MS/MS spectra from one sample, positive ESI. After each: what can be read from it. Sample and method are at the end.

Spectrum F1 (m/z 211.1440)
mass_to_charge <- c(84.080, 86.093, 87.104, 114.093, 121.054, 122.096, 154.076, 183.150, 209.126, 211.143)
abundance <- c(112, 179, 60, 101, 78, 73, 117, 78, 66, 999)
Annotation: Ion formula C11H19N2O2+; adduct and structure open. Retention time: 1.1 min.

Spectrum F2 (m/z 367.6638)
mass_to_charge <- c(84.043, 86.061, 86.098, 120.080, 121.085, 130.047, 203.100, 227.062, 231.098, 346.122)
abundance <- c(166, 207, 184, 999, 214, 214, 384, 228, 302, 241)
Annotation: Fragments with one fitting formula: 86.061 C4H8NO+. Retention time: 1.1 min.

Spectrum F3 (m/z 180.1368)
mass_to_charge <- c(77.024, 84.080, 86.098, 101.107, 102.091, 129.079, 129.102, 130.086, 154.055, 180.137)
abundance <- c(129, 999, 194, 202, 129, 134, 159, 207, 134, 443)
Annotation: Tentative composition C11H18NO+. A better scan would help confirm this. Some main peaks are unassigned, so the spectrum may be mixed. Retention time: 1.2 min.

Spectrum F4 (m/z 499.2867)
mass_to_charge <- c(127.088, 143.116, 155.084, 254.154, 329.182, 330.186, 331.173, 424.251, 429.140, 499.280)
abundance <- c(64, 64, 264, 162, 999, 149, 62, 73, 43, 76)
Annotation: Tentative composition C22H39N6O7+. Retention time: 1.2 min.
Structure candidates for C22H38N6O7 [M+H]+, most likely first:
- CC(NC(=O)C(N)C(C)C)C(=O)N1CCCC1C(=O)NCC(=O)NC(C(=O)NCC(=O)O)C(C)C 15%
- CCC(C)C(NC(=O)CN)C(=O)N1CCCC1C(=O)NCC(=O)NC(C(=O)NCC(=O)O)C(C)C 13%
- Hexapeptide-12, CC(N)C(=O)N1CCCC1C(=O)NCC(=O)NC(C(=O)NCC(=O)NC(C(=O)O)C(C)C)C(C)C 6%
- none of these 66%
Peak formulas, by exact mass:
- m/z 143.116 C7H15N2O+
- m/z 155.084 C12H11+
- m/z 254.154 C17H20NO+
- m/z 424.251 C20H34N5O5+ (C2H5NO2 lost)
- m/z 499.280 precursor

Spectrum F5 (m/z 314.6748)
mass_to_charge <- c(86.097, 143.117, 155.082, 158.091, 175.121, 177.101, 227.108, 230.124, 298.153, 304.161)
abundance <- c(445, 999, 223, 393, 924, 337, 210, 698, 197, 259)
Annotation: Fragments with one fitting formula: 86.097 C5H12N+. Often a marker: 86.097 (leucine or isoleucine immonium); isomers are possible. Retention time: 1.2 min.

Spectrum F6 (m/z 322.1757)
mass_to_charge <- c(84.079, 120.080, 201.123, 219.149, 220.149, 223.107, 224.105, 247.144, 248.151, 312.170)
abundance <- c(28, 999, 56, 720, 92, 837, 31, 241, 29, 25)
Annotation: [M+H]+ of C16H23N3O4; probably Val-Phe-Gly, CC(C)C(N)C(=O)NC(Cc1ccccc1)C(=O)NCC(=O)O or a near isomer. Class: Polypeptides. Retention time: 1.2 min.
Structure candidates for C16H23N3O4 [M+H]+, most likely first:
- Val-Phe-Gly, CC(C)C(N)C(=O)NC(Cc1ccccc1)C(=O)NCC(=O)O 78%
- none of these 22%
Peak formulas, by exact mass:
- m/z 201.123 C9H17N2O3+ (C7H7NO lost)
- m/z 219.149 C13H19N2O+ (C3H5NO3 lost)
- m/z 223.107 C11H15N2O3+ (C5H9NO lost)
- m/z 247.144 C14H19N2O2+ (C2H5NO2 lost)

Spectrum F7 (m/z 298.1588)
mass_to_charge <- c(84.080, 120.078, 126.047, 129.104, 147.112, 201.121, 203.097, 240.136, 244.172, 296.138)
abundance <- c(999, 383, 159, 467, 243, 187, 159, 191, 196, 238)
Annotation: Fragments with one fitting formula: 84.080 C5H10N+. Often a marker: 84.080 (lysine or pipecolate immonium); isomers are possible. Retention time: 1.2 min.

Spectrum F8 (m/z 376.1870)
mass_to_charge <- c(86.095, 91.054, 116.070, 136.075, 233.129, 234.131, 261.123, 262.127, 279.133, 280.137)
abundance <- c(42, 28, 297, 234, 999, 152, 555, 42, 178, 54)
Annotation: [M+H]+ of C19H25N3O5; probably Pro-Tyr-Pro, O=C(NC(Cc1ccc(O)cc1)C(=O)N1CCCC1C(=O)O)C1CCCN1 or a near isomer. Retention time: 1.2 min.
Structure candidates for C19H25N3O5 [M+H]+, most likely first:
- Pro-Tyr-Pro, O=C(NC(Cc1ccc(O)cc1)C(=O)N1CCCC1C(=O)O)C1CCCN1 73%
- none of these 27%
Peak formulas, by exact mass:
- m/z 86.095 C5H12N+
- m/z 116.070 C5H10NO2+
- m/z 136.075 C8H10NO+
- m/z 233.129 C13H17N2O2+ (C6H9NO3 lost)
- m/z 261.123 C14H17N2O3+ (C5H9NO2 lost)
- m/z 279.133 C14H19N2O4+ (C5H7NO lost)

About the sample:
Source given for the study: Homo sapiens
Instrument: maXis
Extract: SPE, 100% methanol elution
Strain: Streptococcus sp. BS29a
Method: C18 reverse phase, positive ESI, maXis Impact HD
Medium: brain heart infusion broth
Material: culture supernatant
Setting: aerobic
Title: HMP cultures full set
